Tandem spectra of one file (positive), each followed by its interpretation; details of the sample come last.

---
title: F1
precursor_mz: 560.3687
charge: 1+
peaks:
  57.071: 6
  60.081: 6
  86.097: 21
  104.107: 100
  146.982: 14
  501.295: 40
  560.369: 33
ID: A weak lead: LPC 19:0, C27H56NO7P, [M+Na]+. Elutes at 7.5 min.
Assigned peaks: 560.369: C27H56NNaO7P+ precursor; 501.295: C24H47NaO7P+ loss of C3H9N; 146.982: C2H5NaO4P+; 104.107: C5H14NO+; 86.097: C5H12N+; 60.081: C3H10N+; 57.071: C4H9+

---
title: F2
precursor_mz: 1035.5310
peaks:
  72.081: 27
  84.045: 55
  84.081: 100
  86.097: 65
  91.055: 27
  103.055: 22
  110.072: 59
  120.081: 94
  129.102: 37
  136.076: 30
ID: Fragments with one fitting formula: 136.076 C8H10NO+, 120.081 C8H10N+, 110.072 C5H8N3+, 103.055 C8H7+, 91.055 C7H7+, 86.097 C5H12N+, 84.081 C5H10N+, 84.045 C4H6NO+, 72.081 C4H10N+. No formula scored well. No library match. Elutes at 4.6 min.

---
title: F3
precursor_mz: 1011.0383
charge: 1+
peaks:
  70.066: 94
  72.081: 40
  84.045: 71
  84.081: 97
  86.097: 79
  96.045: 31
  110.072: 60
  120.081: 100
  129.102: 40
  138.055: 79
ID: Fragments with one fitting formula: 120.081 C8H10N+, 110.072 C5H8N3+, 96.045 C5H6NO+, 86.097 C5H12N+, 84.081 C5H10N+, 84.045 C4H6NO+, 72.081 C4H10N+, 70.066 C4H8N+. No formula scored well. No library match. Elutes at 5.2 min.

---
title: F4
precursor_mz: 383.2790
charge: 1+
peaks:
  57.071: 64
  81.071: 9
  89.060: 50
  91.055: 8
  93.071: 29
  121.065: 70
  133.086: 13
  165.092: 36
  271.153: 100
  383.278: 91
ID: Fragments with one fitting formula: 133.086 C6H13O3+, 93.071 C7H9+, 91.055 C7H7+, 89.060 C4H9O2+, 81.071 C6H9+, 57.071 C4H9+. No formula scored well. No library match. Elutes at 7.0 min.

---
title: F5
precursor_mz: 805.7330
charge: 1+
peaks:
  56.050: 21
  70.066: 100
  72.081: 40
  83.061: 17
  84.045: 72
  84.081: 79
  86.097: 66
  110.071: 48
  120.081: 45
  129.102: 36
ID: Fragments with one fitting formula: 129.102 C6H13N2O+, 120.081 C8H10N+, 110.071 C5H8N3+, 86.097 C5H12N+, 84.081 C5H10N+, 84.045 C4H6NO+, 83.061 C4H7N2+, 72.081 C4H10N+, 70.066 C4H8N+, 56.050 C3H6N+. No formula scored well. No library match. Elutes at 5.3 min.

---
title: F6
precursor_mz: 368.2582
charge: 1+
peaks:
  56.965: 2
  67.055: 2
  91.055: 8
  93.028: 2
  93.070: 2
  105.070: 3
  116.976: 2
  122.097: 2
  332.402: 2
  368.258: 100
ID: Best ion formula, uncertain: C24H34NO2+. Elutes at 7.0 min.
Assigned peaks: 368.258: C24H34NO2+ precursor; 122.097: C8H12N+; 105.070: C8H9+; 93.070: C7H9+; 91.055: C7H7+; 67.055: C5H7+

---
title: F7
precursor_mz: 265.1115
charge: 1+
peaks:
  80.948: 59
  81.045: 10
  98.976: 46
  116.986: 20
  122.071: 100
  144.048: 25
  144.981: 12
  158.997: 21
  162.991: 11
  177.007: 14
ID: Ion formula C12H17N4OS+; adduct and structure open. Some main peaks are unassigned, so the spectrum may be mixed. Elutes at 0.4 min.

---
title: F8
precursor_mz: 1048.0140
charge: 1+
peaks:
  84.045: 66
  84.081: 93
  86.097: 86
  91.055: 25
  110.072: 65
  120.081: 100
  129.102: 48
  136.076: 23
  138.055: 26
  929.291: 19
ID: Fragments with one fitting formula: 120.081 C8H10N+, 110.072 C5H8N3+, 91.055 C7H7+, 86.097 C5H12N+, 84.081 C5H10N+, 84.045 C4H6NO+. No formula scored well. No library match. Elutes at 5.7 min.

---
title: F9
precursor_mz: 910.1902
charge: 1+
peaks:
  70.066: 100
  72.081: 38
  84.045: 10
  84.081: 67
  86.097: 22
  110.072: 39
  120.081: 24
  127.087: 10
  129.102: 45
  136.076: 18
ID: Fragments with one fitting formula: 127.087 C6H11N2O+, 120.081 C8H10N+, 110.072 C5H8N3+, 86.097 C5H12N+, 84.081 C5H10N+, 84.045 C4H6NO+, 72.081 C4H10N+, 70.066 C4H8N+. No formula scored well. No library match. Elutes at 4.6 min.

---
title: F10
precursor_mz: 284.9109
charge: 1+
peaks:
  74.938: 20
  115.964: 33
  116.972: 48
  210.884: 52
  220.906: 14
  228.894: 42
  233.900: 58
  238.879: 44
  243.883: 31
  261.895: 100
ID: Reads as inorganic or metal-containing ion. Elutes at 3.6 min.

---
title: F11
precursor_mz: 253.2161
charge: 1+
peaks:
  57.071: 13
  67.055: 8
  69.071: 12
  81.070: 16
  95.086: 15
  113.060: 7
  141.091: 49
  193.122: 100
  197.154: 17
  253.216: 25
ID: Ion formula C16H29O2+; adduct and structure open. Elutes at 6.0 min.
Assigned peaks: 253.216: C16H29O2+ precursor; 197.154: C12H21O2+ loss of C4H8; 141.091: C8H13O2+ loss of C8H16; 113.060: C6H9O2+ loss of C10H20; 95.086: C7H11+ loss of C9H18O2; 81.070: C6H9+ loss of C10H20O2; 69.071: C5H9+ loss of C11H20O2; 67.055: C5H7+ loss of C11H22O2; 57.071: C4H9+ loss of C12H20O2

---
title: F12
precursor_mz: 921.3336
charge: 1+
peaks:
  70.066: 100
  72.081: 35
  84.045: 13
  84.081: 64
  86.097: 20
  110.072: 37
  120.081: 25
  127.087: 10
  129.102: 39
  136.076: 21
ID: Fragments with one fitting formula: 120.081 C8H10N+, 110.072 C5H8N3+, 86.097 C5H12N+, 84.081 C5H10N+, 84.045 C4H6NO+, 72.081 C4H10N+, 70.066 C4H8N+. No formula scored well. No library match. Elutes at 4.5 min.

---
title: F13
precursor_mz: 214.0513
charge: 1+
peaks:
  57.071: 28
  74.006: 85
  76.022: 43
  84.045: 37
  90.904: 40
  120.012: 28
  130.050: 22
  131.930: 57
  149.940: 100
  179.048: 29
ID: No formula scored well. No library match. Elutes at 0.4 min.

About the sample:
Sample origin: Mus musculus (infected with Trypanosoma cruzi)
MS platform: Q Exactive
Preparation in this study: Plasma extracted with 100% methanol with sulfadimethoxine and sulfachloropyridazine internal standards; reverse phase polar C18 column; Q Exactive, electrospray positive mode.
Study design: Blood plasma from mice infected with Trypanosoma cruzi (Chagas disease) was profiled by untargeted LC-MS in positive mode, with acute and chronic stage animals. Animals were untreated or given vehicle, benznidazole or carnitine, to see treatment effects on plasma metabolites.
Extract: methanol (100%)
Material: blood plasma
Latitude and longitude as deposited: 35.19 N, 97.44 W
Method: polar C18, positive mode, Q Exactive
Treatment: untreated
Health: chronic Chagas disease
Dataset: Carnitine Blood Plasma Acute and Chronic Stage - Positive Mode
